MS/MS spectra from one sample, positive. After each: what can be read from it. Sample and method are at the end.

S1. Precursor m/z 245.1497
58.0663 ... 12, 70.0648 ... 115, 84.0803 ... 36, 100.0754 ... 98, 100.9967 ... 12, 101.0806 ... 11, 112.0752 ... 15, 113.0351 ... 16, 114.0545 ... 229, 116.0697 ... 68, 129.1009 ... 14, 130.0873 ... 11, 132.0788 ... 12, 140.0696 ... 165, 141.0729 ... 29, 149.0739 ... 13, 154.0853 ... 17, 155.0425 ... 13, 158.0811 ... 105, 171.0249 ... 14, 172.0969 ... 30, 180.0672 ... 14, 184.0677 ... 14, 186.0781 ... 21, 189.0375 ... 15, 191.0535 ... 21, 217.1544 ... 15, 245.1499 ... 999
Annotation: Ion C11H21N2O4+, likely [M]+ of C11H21N2O4; structure open. Class: Carboxylic acids and derivatives. Elutes at 17 s.
Chance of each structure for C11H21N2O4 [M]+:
  C[N+](C)(C)C(CO)C(=O)N1CCCC1C(=O)O (in silico) 0.18
  not listed 0.82
Peak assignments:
  245.1499 = precursor
  217.1544 = C10H21N2O3+ loss of CO
  172.0969 = C8H14NO3+ loss of C3H7NO
  158.0811 = C7H12NO3+ loss of C4H9NO
  154.0853 = C8H12NO2+ loss of C3H9NO2
  140.0696 = C7H10NO2+
  116.0697 = C5H10NO2+
  114.0545 = C5H8NO2+
  113.0351 = C4H5N2O2+
  112.0752 = C6H10NO+
  100.0754 = C5H10NO+
  84.0803 = C5H10N+
  70.0648 = C4H8N+

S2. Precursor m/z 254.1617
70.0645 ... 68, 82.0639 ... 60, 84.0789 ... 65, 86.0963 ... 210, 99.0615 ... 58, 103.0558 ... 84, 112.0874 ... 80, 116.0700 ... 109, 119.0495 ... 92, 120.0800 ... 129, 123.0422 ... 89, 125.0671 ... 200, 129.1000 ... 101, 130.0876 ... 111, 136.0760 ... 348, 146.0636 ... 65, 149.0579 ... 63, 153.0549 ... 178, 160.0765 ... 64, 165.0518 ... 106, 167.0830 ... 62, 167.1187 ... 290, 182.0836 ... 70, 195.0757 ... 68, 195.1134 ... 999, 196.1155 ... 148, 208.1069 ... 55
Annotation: Tentatively Verpacamide A, NC(N)=NCCCC1NC(=O)C2CCCN2C1=O or a related isomer (C11H19N5O2, [M+H]+). Class: Carboxylic acids and derivatives. Elutes at 26 s.
Chance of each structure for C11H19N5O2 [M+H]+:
  Verpacamide A, NC(N)=NCCCC1NC(=O)C2CCCN2C1=O 0.65
  not listed 0.35
Peak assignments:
  208.1069 = C10H14N3O2+ loss of CH6N2
  195.1134 = C10H15N2O2+ loss of CH5N3
  167.1187 = C9H15N2O+ loss of C2H5N3O
  136.0760 = C8H10NO+
  120.0800 = C8H10N+
  119.0495 = C8H7O+
  116.0700 = C5H10NO2+
  112.0874 = C5H10N3+
  86.0963 = C5H12N+
  70.0645 = C4H8N+

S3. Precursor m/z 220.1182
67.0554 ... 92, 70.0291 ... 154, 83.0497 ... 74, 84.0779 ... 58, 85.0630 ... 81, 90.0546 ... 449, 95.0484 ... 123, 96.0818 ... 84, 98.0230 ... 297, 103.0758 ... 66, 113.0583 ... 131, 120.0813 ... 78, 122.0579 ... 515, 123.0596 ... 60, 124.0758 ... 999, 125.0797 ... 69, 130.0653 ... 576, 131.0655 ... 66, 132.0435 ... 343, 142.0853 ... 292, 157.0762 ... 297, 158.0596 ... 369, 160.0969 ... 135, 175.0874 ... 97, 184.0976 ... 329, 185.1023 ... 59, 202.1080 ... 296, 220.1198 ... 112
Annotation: Tentatively pantothenic acid, CC(C)(CO)C(O)C(=O)NCCC(=O)O (C9H17NO5, [M+H]+). Class: Organooxygen compounds. Elutes at 34 s.
Chance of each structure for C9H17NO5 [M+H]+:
  pantothenic acid, CC(C)(CO)C(O)C(=O)NCCC(=O)O 0.64
  3-[(3,5-dihydroxy-3-methylpentanoyl)amino]propanoic acid, CC(O)(CCO)CC(=O)NCCC(=O)O 0.06
  3-[(2,4-dihydroxy-4-methylpentanoyl)amino]propanoic acid, CC(C)(O)CC(O)C(=O)NCCC(=O)O 0.05
  2-[(2,4-dihydroxy-4-methylpentanoyl)amino]propanoic acid, CC(NC(=O)C(O)CC(C)(C)O)C(=O)O 0.04
  not listed 0.21
Peak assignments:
  220.1198 = precursor
  202.1080 = C9H16NO4+ loss of H2O
  160.0969 = C7H14NO3+ loss of C2H4O2
  142.0853 = C7H12NO2+ loss of C2H6O3
  132.0435 = C8H6NO+ loss of CH12O4
  130.0653 = C9H8N+ loss of H10O5
  124.0758 = C7H10NO+ loss of C2H8O4
  120.0813 = C8H10N+
  103.0758 = C5H11O2+
  98.0230 = C4H4NO2+
  95.0484 = C6H7O+
  90.0546 = C3H8NO2+
  83.0497 = C5H7O+
  70.0291 = C3H4NO+

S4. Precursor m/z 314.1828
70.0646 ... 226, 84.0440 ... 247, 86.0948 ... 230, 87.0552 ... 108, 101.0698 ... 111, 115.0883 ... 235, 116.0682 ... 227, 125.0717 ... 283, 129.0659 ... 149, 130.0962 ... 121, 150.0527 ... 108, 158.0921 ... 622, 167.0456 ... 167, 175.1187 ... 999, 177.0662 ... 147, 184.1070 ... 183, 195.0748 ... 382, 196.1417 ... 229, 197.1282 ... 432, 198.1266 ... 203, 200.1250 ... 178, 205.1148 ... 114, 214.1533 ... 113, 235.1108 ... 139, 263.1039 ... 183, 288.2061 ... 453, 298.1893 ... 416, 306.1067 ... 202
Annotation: By mass alone: 158.0921 C6H12N3O2+, 129.0659 C5H9N2O2+, 87.0552 C3H7N2O+, 84.0440 C4H6NO+, 70.0646 C4H8N+. Often a marker: 84.0440 (glutamate or glutamine fragment), 70.0646 (proline immonium); isomers are possible. Elutes at 35 s.

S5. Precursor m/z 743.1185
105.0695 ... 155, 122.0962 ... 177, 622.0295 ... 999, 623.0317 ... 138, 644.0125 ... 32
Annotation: By mass alone: 122.0962 C8H12N+, 105.0695 C8H9+. Elutes at 38 s.

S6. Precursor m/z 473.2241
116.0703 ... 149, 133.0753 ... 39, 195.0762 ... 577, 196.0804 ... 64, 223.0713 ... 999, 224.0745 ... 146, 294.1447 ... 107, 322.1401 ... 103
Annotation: Ranked ion formulas (unconfirmed): C20H33N4O9+ (97% of fragment height). By mass alone: 116.0703 C5H10NO2+. Elutes at 59 s.

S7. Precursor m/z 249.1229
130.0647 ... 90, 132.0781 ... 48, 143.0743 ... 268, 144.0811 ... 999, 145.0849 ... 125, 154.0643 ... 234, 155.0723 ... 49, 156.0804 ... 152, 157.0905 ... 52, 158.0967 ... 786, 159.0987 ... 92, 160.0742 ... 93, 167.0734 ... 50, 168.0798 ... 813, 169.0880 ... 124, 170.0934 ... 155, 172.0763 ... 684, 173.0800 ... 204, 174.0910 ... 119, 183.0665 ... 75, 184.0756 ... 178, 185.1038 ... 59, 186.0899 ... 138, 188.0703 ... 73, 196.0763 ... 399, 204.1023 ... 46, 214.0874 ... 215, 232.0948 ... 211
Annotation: Ion C13H17N2O3+, likely [M+H]+ of C13H16N2O3; structure open. Elutes at 63 s.
Chance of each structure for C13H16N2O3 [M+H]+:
  2-amino-3-[2-(2-hydroxyethyl)-1H-indol-3-yl]propanoic acid, NC(Cc1c(CCO)[nH]c2ccccc12)C(=O)O 0.26
  NC(CC12COCC1Nc1ccccc12)C(=O)O 0.06
  NC(CC12CCOC1Nc1ccccc12)C(=O)O 0.04
  NC(CC12OCCC1Nc1ccccc12)C(=O)O 0.04
  not listed 0.60
Peak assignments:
  204.1023 = C12H14NO2+ loss of CH3NO
  196.0763 = C13H10NO+ loss of 2 H2O + NH3
  188.0703 = C11H10NO2+ loss of C2H7NO
  184.0756 = C12H10NO+ loss of CH7NO2
  174.0910 = C11H12NO+ loss of C2H5NO2
  172.0763 = C11H10NO+ loss of C2H7NO2
  169.0880 = C12H11N+•
  168.0798 = C12H10N+ loss of CH7NO3
  158.0967 = C11H12N+ loss of C2H5NO3
  156.0804 = C11H10N+ loss of C2H7NO3
  154.0643 = C11H8N+ loss of C2H9NO3
  144.0811 = C10H10N+
  130.0647 = C9H8N+

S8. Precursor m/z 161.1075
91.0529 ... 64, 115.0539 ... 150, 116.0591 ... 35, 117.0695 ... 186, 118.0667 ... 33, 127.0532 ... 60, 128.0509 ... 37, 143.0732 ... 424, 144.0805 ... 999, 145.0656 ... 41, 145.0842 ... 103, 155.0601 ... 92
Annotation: Likely Tryptamine, NCCc1c[nH]c2ccccc12 (C10H12N2, [M+H]+). Class: Indoles and derivatives. Elutes at 66 s.
Chance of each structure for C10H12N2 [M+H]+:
  Tryptamine, NCCc1c[nH]c2ccccc12 0.83
  not listed 0.17
Peak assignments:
  144.0805 = C10H10N+ loss of NH3
  143.0732 = C10H9N+•
  117.0695 = C9H9+ loss of CH4N2
  115.0539 = C9H7+ loss of CH6N2

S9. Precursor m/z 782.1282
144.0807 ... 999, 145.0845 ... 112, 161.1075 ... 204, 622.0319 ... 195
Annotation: By mass alone: 161.1075 C10H13N2+, 144.0807 C10H10N+. Elutes at 66 s.

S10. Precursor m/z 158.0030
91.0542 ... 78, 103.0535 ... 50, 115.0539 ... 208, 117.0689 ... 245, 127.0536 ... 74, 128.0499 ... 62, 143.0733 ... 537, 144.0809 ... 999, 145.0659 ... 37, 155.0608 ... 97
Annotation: Unknown. Elutes at 74 s.

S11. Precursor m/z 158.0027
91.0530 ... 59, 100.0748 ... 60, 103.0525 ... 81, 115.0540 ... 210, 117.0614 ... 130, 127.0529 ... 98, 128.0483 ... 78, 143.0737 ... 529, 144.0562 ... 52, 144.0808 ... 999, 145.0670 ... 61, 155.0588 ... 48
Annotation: No annotation. Elutes at 78 s.

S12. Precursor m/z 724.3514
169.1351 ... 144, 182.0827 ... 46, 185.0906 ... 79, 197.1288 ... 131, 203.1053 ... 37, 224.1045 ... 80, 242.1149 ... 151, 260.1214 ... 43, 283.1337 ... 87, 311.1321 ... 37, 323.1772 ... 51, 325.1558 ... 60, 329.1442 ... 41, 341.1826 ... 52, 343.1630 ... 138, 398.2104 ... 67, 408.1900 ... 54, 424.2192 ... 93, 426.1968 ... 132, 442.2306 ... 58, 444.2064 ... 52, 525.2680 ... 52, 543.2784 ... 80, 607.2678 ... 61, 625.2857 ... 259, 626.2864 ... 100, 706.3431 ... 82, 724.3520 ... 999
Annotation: Ion C32H50N7O12+, likely [M+H]+ of C32H49N7O12; structure open. A better scan would help confirm this. Elutes at 146 s.
Chance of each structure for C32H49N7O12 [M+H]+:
  CC(C)C(N)C(=O)N1CCCC1C(=O)NC(CO)C(=O)NCC(=O)NC(C(=O)NC(C(=O)NC(Cc1ccc(O)cc1)C(=O)O)C(C)O)C(C)O (in silico) 0.15
  not listed 0.85
Peak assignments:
  724.3520 = precursor
  444.2064 = C17H34NO12+
  424.2192 = C19H30N5O6+
  398.2104 = C27H28NO2+
  325.1558 = C22H19N3+•
  283.1337 = C18H19O3+
  260.1214 = C8H16N6O4+•
  242.1149 = C11H12N7+
  203.1053 = C11H13N3O+•
  197.1288 = C10H17N2O2+
  185.0906 = C6H11N5O2+•
  182.0827 = C12H10N2+•

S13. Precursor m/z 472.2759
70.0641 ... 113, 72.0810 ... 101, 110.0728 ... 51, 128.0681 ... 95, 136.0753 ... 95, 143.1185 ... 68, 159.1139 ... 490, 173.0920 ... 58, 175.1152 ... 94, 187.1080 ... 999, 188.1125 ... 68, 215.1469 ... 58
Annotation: Ion formula probably C21H38N5O7+. Elutes at 146 s.
Peak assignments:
  187.1080 = C8H15N2O3+
  173.0920 = C7H13N2O3+
  143.1185 = C7H15N2O+
  136.0753 = C8H10NO+
  72.0810 = C4H10N+
  70.0641 = C4H8N+

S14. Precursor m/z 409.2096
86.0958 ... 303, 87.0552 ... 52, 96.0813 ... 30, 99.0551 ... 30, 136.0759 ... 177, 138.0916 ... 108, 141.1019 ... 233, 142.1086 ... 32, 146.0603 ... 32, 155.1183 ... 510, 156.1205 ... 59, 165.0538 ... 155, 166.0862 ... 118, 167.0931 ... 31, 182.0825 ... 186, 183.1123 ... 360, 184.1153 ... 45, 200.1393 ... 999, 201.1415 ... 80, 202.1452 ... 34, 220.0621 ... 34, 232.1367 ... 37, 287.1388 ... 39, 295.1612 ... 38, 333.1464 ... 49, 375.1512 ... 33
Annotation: Tentatively Asn-Leu-Tyr, CC(C)CC(NC(=O)C(N)CC(N)=O)C(=O)NC(Cc1ccc(O)cc1)C(=O)O or a related isomer (C19H28N4O6, [M+H]+). Elutes at 146 s.
Chance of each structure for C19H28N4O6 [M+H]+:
  Asn-Leu-Tyr, CC(C)CC(NC(=O)C(N)CC(N)=O)C(=O)NC(Cc1ccc(O)cc1)C(=O)O 0.42
  Asn-Ile-Tyr, CCC(C)C(NC(=O)C(N)CC(N)=O)C(=O)NC(Cc1ccc(O)cc1)C(=O)O 0.10
  not listed 0.48
Peak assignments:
  200.1393 = C9H18N3O2+
  183.1123 = C9H15N2O2+
  166.0862 = C9H12NO2+
  165.0538 = C9H9O3+
  155.1183 = C8H15N2O+
  141.1019 = C7H13N2O+
  138.0916 = C8H12NO+
  136.0759 = C8H10NO+
  87.0552 = C3H7N2O+
  86.0958 = C5H12N+

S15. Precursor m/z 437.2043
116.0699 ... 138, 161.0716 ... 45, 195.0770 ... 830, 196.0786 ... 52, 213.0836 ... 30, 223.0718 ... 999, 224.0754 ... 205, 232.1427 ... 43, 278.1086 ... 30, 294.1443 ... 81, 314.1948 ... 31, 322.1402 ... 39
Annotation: Ion formula probably C20H29N4O7+. Elutes at 147 s.
Peak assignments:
  294.1443 = C14H20N3O4+
  223.0718 = C10H11N2O4+
  195.0770 = C9H11N2O3+
  161.0716 = C9H9N2O+
  116.0699 = C5H10NO2+

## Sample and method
Organism: Acinonyx jubatus
Mass spectrometer: maXis
Sample: health: healthy; material: feces; treatment: Special Beef diet
Title: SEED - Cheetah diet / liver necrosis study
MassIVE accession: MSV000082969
